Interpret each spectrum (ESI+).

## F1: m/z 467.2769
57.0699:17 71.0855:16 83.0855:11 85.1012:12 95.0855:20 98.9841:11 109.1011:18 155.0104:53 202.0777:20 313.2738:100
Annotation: Tentative composition C22H44O8P+. (p = 0.68). Eluted at 618 s.
Peaks:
  313.2738: C19H37O3+
  155.0104: C3H8O5P+
  109.1011: C8H13+
  98.9841: H4O4P+
  95.0855: C7H11+
  85.1012: C6H13+
  83.0855: C6H11+
  71.0855: C5H11+
  57.0699: C4H9+

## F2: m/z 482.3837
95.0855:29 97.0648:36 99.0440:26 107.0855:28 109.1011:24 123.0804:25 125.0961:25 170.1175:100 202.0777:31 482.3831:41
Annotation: Tentative composition C28H52NO5+. Another ion of the same compound would help confirm this. (p = 0.79). Eluted at 624 s.
Peaks:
  482.3831: C28H52NO5+ precursor
  170.1175: C9H16NO2+
  109.1011: C8H13+
  107.0855: C8H11+
  99.0440: C5H7O2+
  97.0648: C6H9O+
  95.0855: C7H11+

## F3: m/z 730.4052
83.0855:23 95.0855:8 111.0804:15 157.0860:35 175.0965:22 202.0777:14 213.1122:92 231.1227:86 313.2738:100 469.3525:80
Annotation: Tentatively the lipid SQDG 24:1;O2 (C33H60O14S, [M+NH4]+). (p = 0.90). Eluted at 617 s.
Peaks:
  469.3525: C27H49O6+
  313.2738: C19H37O3+
  231.1227: C11H19O5+
  213.1122: C11H17O4+
  175.0965: C8H15O4+
  157.0860: C8H13O3+
  111.0804: C7H11O+
  95.0855: C7H11+
  83.0855: C6H11+

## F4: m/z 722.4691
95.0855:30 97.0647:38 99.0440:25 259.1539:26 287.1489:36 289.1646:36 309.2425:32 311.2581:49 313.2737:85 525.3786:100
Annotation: C36H68NO13+; most likely C36H64O13 as [M+NH4]+. No structure assigned. A better scan would help confirm this. (p = 0.81). Eluted at 627 s.
Peaks:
  525.3786: C30H53O7+
  313.2737: C19H37O3+
  311.2581: C19H35O3+
  309.2425: C19H33O3+
  289.1646: C14H25O6+
  287.1489: C14H23O6+
  259.1539: C13H23O5+
  99.0440: C5H7O2+
  97.0647: C6H9O+
  95.0855: C7H11+

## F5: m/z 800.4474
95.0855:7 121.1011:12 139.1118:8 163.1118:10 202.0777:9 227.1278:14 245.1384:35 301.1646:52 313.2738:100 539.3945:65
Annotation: Tentatively the lipid SQDG 28:2;O3 (C37H66O15S, [M+NH4]+). (p = 0.75). Eluted at 626 s.
Peaks:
  539.3945: C31H55O7+
  313.2738: C19H37O3+
  301.1646: C15H25O6+
  245.1384: C12H21O5+
  227.1278: C12H19O4+
  163.1118: C11H15O+
  139.1118: C9H15O+
  95.0855: C7H11+

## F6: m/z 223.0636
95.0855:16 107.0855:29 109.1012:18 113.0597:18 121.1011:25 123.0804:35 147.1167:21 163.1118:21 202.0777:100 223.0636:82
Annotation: Fragments with one fitting formula: 113.0597 C6H9O2+, 107.0855 C8H11+, 95.0855 C7H11+. No formula scored well. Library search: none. Eluted at 643 s.

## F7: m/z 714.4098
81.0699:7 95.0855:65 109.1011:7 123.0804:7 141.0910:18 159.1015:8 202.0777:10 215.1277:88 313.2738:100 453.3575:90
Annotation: Fragments with one fitting formula: 159.1015 C8H15O3+, 141.0910 C8H13O2+, 109.1011 C8H13+, 95.0855 C7H11+, 81.0699 C6H9+. No formula scored well. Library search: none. Eluted at 647 s.

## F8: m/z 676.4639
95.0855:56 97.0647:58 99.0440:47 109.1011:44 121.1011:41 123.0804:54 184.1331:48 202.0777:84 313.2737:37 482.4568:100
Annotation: Fragments with one fitting formula: 109.1011 C8H13+, 99.0440 C5H7O2+, 97.0647 C6H9O+, 95.0855 C7H11+. No formula scored well. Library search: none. Eluted at 634 s.

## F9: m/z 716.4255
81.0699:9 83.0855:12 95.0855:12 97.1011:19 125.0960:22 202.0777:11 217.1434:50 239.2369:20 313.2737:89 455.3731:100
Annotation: Fragments with one fitting formula: 97.1011 C7H13+, 95.0855 C7H11+, 83.0855 C6H11+, 81.0699 C6H9+. No formula scored well. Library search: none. Eluted at 629 s.

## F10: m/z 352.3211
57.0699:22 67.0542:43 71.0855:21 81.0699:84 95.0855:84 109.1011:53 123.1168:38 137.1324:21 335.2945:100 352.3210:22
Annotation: Tentatively the lipid FA 22:3 (C22H38O2, [M+NH4]+). (p = 0.51). Eluted at 651 s.
Peaks:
  352.3210: C22H42NO2+ precursor
  335.2945: C22H39O2+
  137.1324: C10H17+
  109.1011: C8H13+
  95.0855: C7H11+
  81.0699: C6H9+
  71.0855: C5H11+
  67.0542: C5H7+
  57.0699: C4H9+

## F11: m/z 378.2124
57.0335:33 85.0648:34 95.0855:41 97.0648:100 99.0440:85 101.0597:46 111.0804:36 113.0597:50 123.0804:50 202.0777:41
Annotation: Tentative composition C17H32NO8+. (p = 0.63). Eluted at 650 s.
Peaks:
  113.0597: C6H9O2+
  111.0804: C7H11O+
  101.0597: C5H9O2+
  99.0440: C5H7O2+
  97.0648: C6H9O+
  95.0855: C7H11+
  85.0648: C5H9O+
  57.0335: C3H5O+

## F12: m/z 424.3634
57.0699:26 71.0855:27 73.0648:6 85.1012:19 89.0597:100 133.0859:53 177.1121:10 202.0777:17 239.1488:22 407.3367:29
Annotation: Tentatively Laureth-5, CCCCCCCCCCCCOCCOCCOCCOCCOCCO or a related isomer (C22H46O6, [M+NH4]+). Class: Organooxygen compounds. (p = 0.67). Eluted at 642 s.
Peaks:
  407.3367: C22H47O6+
  239.1488: C10H23O6+
  85.1012: C6H13+
  73.0648: C4H9O+
  71.0855: C5H11+
  57.0699: C4H9+
Possible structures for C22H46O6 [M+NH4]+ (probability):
  Laureth-5, CCCCCCCCCCCCOCCOCCOCCOCCOCCO: 67%
  CCCCCC(C)CCCCCOCCOCCOCCOCCOCCO: 7%
  CCCCCCCCC(C)CCOCCOCCOCCOCCOCCO: 6%
  CCCCCCC(C)CCCCOCCOCCOCCOCCOCCO: 3%
  something else: 17%

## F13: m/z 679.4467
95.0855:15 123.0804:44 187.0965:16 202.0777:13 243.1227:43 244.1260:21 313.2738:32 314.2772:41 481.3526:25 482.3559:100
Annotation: Fragments with one fitting formula: 95.0855 C7H11+. No formula scored well. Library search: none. Eluted at 638 s.

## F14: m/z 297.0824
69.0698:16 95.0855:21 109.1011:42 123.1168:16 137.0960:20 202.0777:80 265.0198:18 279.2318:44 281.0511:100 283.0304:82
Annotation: Fragments with one fitting formula: 95.0855 C7H11+, 69.0698 C5H9+. No formula scored well. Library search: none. Eluted at 643 s.

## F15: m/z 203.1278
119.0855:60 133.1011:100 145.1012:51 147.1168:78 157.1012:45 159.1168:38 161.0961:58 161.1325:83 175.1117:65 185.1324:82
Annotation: The ion is C10H19O4+. A better scan would help confirm this. Eluted at 652 s.

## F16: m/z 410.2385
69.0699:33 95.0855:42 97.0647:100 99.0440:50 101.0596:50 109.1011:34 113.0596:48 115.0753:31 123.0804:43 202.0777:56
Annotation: C18H36NO9+; most likely C18H32O9 as [M+NH4]+. No structure assigned. (p = 0.89). Eluted at 651 s.
Peaks:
  115.0753: C6H11O2+
  113.0596: C6H9O2+
  109.1011: C8H13+
  101.0596: C5H9O2+
  99.0440: C5H7O2+
  97.0647: C6H9O+
  95.0855: C7H11+
  69.0699: C5H9+

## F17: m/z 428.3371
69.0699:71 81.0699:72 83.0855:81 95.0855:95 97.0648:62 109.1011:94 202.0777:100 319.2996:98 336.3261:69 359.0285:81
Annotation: Tentative composition C24H46NO5+. (p = 0.61). Eluted at 643 s.
Peaks:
  336.3261: C22H42NO+
  319.2996: C22H39O+
  109.1011: C8H13+
  97.0648: C6H9O+
  95.0855: C7H11+
  83.0855: C6H11+
  81.0699: C6H9+
  69.0699: C5H9+

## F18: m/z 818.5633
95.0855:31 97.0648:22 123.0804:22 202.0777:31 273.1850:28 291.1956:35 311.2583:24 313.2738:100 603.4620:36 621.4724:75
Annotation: Fragments with one fitting formula: 97.0648 C6H9O+, 95.0855 C7H11+. No formula scored well. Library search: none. Eluted at 649 s.

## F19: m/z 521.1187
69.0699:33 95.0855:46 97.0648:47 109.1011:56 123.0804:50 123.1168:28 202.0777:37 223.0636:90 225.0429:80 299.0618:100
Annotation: Fragments with one fitting formula: 109.1011 C8H13+, 97.0648 C6H9O+, 95.0855 C7H11+, 69.0699 C5H9+. No formula scored well. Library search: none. Eluted at 629 s.

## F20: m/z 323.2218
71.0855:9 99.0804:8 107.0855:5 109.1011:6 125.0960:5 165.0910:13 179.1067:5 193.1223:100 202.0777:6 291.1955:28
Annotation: C19H31O4+; most likely C19H30O4 as [M+H]+. No structure assigned. (p = 0.89). Eluted at 630 s.
Peaks:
  291.1955: C18H27O3+
  193.1223: C12H17O2+
  179.1067: C11H15O2+
  165.0910: C10H13O2+
  109.1011: C8H13+
  107.0855: C8H11+
  99.0804: C6H11O+
  71.0855: C5H11+

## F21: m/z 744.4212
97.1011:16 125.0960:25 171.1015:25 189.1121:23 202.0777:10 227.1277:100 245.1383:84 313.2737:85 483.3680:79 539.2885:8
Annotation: Tentatively the lipid SQDG 25:1;O2 (C34H62O14S, [M+NH4]+). (p = 0.90). Eluted at 628 s.
Peaks:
  539.2885: C25H47O10S+
  483.3680: C28H51O6+
  313.2737: C19H37O3+
  245.1383: C12H21O5+
  227.1277: C12H19O4+
  189.1121: C9H17O4+
  171.1015: C9H15O3+
  97.1011: C7H13+

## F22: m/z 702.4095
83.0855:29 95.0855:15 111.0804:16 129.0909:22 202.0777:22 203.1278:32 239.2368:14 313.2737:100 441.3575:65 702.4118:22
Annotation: Tentatively the lipid SQDG 23:0;O (C32H60O13S, [M+NH4]+). (p = 0.51). Eluted at 618 s.
Peaks:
  702.4118: C32H64NO13S+ precursor
  441.3575: C26H49O5+
  313.2737: C19H37O3+
  239.2368: C16H31O+
  203.1278: C10H19O4+
  129.0909: C7H13O2+
  111.0804: C7H11O+
  95.0855: C7H11+
  83.0855: C6H11+

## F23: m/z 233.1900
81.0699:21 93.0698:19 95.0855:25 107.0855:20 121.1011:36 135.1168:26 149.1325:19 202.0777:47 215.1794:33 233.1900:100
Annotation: The ion is C16H25O+. (p = 1.00). Eluted at 633 s.
Peaks:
  233.1900: C16H25O+ precursor
  215.1794: C16H23+
  149.1325: C11H17+
  135.1168: C10H15+
  107.0855: C8H11+
  95.0855: C7H11+
  93.0698: C7H9+
  81.0699: C6H9+

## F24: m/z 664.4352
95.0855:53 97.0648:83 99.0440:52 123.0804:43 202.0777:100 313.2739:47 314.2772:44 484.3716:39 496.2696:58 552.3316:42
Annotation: Precursor loses C6H12O6 to 484.3716. Fragments with one fitting formula: 99.0440 C5H7O2+, 97.0648 C6H9O+, 95.0855 C7H11+. No formula scored well. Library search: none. Eluted at 642 s.

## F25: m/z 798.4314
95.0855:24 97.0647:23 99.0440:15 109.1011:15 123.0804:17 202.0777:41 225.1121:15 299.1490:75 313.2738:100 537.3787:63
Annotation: Fragments with one fitting formula: 109.1011 C8H13+, 99.0440 C5H7O2+, 97.0647 C6H9O+, 95.0855 C7H11+. No formula scored well. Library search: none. Eluted at 634 s.

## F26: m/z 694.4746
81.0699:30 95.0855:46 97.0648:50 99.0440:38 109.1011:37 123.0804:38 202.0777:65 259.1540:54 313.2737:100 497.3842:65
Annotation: Fragments with one fitting formula: 109.1011 C8H13+, 99.0440 C5H7O2+, 97.0648 C6H9O+, 95.0855 C7H11+, 81.0699 C6H9+. No formula scored well. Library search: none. Eluted at 645 s.

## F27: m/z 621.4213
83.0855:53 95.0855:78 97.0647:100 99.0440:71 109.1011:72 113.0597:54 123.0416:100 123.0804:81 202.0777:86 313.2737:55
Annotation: Tentative composition C32H61O11+. Another ion of the same compound would help confirm this. (p = 0.61). Eluted at 636 s.
Peaks:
  313.2737: C19H37O3+
  113.0597: C6H9O2+
  109.1011: C8H13+
  99.0440: C5H7O2+
  97.0647: C6H9O+
  95.0855: C7H11+
  83.0855: C6H11+

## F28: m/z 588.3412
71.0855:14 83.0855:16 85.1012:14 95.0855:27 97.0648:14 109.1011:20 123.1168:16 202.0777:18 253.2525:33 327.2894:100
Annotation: Tentatively the lipid SQMG 17:0 (C26H50O11S, [M+NH4]+). (p = 0.80). Eluted at 627 s.
Peaks:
  327.2894: C20H39O3+
  253.2525: C17H33O+
  109.1011: C8H13+
  97.0648: C6H9O+
  95.0855: C7H11+
  85.1012: C6H13+
  83.0855: C6H11+
  71.0855: C5H11+

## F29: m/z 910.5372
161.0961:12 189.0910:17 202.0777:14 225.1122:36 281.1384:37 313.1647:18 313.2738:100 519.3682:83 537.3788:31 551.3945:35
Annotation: No formula scored well. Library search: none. Eluted at 633 s.

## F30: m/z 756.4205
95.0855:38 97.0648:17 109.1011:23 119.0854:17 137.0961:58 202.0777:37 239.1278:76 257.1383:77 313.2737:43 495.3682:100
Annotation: Fragments with one fitting formula: 119.0854 C9H11+, 109.1011 C8H13+, 97.0648 C6H9O+, 95.0855 C7H11+. No formula scored well. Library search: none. Eluted at 634 s.

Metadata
Source given for the study: environmental samples
Material: algae extract
Extract: PPL solid-phase extraction
Method: laboratory 19
Dataset: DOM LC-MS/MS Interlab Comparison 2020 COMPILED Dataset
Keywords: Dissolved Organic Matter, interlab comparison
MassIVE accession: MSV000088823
